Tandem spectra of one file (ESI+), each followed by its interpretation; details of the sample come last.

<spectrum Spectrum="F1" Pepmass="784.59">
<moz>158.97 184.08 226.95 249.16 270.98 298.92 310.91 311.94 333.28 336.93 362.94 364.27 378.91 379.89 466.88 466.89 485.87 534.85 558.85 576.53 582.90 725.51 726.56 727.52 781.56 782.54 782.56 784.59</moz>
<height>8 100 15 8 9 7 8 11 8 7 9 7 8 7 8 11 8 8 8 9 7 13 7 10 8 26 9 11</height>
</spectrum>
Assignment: A weak lead: PC 36:3, C44H82NO8P, [M+H]+. This scan alone may not settle the call. Estimated probability 0.69. RT = 10.1 min

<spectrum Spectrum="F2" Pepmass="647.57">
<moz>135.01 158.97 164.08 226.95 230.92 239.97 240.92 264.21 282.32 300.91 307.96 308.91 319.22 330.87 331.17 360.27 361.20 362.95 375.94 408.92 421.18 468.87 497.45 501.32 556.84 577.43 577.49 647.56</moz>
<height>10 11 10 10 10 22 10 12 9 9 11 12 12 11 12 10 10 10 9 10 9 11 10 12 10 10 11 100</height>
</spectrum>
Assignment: Likely inorganic or metal-containing ion. Estimated probability 0.65. RT = 10.6 min

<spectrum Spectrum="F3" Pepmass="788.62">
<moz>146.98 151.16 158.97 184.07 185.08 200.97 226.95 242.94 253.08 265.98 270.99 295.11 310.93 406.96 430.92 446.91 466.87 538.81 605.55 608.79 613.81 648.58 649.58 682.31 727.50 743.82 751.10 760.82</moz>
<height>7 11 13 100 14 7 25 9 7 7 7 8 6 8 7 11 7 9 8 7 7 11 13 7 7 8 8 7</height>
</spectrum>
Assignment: A weak lead: PC 36:1, C44H86NO8P, [M+H]+. This scan alone may not settle the call. Estimated probability 0.70. RT = 10.8 min

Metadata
Organism or sample type: Homo sapiens
Instrument: maXis
Material: sputum
Extract: ethyl acetate then methanol
Clinical group: cystic fibrosis
Method: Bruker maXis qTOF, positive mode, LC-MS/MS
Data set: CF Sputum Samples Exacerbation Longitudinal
Keywords: cystic fibrosis, sputum
MassIVE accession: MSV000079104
